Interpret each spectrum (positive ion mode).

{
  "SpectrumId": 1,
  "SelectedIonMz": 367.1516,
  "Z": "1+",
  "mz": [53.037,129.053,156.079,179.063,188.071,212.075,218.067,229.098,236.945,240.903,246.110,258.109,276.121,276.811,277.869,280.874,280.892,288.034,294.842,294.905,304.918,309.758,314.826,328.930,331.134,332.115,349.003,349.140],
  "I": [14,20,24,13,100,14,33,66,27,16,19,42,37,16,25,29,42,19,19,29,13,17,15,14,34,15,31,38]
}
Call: Ion formula probably C17H23N2O7+. Eluted at 328 s.

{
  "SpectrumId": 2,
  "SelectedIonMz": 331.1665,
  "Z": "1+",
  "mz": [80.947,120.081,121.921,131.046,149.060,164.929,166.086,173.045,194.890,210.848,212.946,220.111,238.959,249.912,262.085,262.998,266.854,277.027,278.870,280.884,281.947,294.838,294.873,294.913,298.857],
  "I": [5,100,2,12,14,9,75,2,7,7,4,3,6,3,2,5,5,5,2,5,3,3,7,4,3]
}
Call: Possibly a dimer of the ion at 166.086. Formula candidates: C18H23N2O4+, score 0.21. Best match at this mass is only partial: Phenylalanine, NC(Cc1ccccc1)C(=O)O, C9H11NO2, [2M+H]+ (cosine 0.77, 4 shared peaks). Eluted at 253 s.

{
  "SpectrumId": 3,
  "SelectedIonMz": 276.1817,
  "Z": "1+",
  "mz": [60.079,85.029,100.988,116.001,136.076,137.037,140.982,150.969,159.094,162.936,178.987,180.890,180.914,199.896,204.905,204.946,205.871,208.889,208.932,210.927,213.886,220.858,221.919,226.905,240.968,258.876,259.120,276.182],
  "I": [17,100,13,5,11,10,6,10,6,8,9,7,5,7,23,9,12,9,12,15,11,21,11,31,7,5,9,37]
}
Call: Ion formula probably C13H26NO5+. Eluted at 325 s.

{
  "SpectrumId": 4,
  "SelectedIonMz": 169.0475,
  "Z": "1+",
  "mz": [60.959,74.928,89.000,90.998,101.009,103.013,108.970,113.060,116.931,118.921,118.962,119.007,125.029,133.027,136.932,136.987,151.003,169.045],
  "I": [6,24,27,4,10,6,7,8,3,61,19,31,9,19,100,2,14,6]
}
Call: Mass differences fit 2 H2O to 133.027. No formula scored well. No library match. Eluted at 327 s.

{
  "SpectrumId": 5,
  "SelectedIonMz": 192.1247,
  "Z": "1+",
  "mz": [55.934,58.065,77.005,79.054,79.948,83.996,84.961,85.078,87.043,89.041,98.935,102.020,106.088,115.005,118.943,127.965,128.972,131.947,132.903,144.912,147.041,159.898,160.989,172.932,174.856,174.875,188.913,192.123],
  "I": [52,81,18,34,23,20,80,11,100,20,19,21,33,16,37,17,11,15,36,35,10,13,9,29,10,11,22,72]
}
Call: No formula scored well. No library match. Eluted at 280 s.

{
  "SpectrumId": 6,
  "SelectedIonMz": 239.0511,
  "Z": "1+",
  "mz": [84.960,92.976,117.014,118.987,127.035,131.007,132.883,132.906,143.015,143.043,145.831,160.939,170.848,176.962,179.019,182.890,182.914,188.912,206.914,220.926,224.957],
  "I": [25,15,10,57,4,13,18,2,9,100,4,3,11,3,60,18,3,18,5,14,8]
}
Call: Reads as inorganic or metal-containing ion. (p = 0.65). Eluted at 268 s.

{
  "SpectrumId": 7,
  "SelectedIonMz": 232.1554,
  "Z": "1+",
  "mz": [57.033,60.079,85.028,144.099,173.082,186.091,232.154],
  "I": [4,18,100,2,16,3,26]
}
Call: The ion is C11H22NO4+. Likely class: Fatty Acyls. This scan alone may not settle the call. (p = 0.98). Eluted at 247 s.
Fragment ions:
  232.154: precursor
  85.028: C4H5O2+
  57.033: C3H5O+

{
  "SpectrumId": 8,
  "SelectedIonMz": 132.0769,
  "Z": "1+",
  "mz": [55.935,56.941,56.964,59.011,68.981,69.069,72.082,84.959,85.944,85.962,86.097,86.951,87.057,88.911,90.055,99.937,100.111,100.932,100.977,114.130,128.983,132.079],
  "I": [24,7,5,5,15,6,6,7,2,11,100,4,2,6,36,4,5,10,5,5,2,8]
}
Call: Ion formula probably C4H10N3O2+. This spectrum alone may not be enough to confirm it. Some main peaks are unassigned, so the spectrum may be mixed. Eluted at 199 s.

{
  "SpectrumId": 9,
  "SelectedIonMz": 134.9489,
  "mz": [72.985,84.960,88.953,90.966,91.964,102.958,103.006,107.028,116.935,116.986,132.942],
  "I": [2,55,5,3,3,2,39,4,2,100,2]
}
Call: Reads as inorganic or metal-containing ion. (p = 0.80). Eluted at 356 s.

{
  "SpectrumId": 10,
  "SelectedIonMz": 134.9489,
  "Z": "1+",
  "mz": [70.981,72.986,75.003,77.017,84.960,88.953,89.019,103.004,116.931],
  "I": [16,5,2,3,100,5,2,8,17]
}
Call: Reads as inorganic or metal-containing ion. (p = 0.80). Eluted at 296 s.

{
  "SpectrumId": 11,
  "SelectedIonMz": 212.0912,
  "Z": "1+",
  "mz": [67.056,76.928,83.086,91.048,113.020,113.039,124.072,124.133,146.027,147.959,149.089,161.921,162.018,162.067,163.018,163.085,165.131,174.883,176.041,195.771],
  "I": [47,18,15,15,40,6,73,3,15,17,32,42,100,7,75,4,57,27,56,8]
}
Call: No formula scored well. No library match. Eluted at 428 s.

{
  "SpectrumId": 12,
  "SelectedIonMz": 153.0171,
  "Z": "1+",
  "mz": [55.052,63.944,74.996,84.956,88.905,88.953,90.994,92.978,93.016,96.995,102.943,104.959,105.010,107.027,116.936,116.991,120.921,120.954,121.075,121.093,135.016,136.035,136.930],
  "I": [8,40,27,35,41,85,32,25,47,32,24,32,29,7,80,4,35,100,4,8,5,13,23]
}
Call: Reads as inorganic or metal-containing ion. (p = 0.65). Eluted at 254 s.

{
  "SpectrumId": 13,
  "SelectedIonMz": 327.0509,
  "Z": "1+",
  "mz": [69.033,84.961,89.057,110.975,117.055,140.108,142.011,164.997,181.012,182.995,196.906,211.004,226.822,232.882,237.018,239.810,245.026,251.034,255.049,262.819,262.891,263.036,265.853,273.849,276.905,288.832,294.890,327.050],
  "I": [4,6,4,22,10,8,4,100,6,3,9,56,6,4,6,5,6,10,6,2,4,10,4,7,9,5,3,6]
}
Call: Mass differences fit C6H10O5 to 164.997. No formula scored well. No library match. Eluted at 261 s.

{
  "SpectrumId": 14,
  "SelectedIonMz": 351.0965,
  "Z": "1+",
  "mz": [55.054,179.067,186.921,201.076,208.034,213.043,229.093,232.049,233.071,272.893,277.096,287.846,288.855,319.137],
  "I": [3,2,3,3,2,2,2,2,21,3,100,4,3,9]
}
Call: Mass differences fit C2H2O3 to 277.096. Formula candidates: C17H16N2NaO5+, score 0.17. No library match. Eluted at 398 s.

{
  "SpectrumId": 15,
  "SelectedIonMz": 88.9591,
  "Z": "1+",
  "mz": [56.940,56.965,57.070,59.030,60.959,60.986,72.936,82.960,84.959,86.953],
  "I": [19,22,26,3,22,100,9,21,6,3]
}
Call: Reads as inorganic or metal-containing ion. (p = 0.80). Eluted at 365 s.

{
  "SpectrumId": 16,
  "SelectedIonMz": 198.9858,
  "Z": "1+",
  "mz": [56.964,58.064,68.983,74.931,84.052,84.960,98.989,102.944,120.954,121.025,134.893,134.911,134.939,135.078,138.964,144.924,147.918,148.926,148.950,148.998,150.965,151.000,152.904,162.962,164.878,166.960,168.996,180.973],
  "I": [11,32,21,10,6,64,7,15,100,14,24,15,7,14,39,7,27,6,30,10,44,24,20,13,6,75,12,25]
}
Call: Reads as inorganic or metal-containing ion. (p = 0.65). Eluted at 314 s.

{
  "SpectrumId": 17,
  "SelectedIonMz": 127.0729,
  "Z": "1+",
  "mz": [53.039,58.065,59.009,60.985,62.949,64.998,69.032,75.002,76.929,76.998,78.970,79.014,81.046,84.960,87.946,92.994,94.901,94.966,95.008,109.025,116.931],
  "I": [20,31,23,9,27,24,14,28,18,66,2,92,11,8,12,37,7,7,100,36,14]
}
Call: No formula scored well. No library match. Eluted at 223 s.

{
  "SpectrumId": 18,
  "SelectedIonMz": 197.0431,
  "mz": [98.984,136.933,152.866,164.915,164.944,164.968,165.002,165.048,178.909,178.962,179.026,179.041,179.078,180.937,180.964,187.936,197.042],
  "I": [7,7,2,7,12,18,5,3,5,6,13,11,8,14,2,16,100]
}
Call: Reads as inorganic or metal-containing ion. (p = 0.65). Eluted at 269 s.

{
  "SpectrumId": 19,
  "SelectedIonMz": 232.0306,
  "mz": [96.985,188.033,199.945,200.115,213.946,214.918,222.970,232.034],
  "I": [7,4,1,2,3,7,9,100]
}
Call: Reads as inorganic or metal-containing ion. (p = 0.65). Eluted at 428 s.

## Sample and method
Organism or sample type: Mus musculus
Instrument: 6545 Q-TOF LC/MS
This injection: latitude and longitude as deposited: 40.00 N, 83.02 W; health: ARDS model; material: bronchoalveolar lavage fluid; treatment: LPS-induced ARDS, no EV; extract: chloroform-methanol-water (1:3:1)
Study: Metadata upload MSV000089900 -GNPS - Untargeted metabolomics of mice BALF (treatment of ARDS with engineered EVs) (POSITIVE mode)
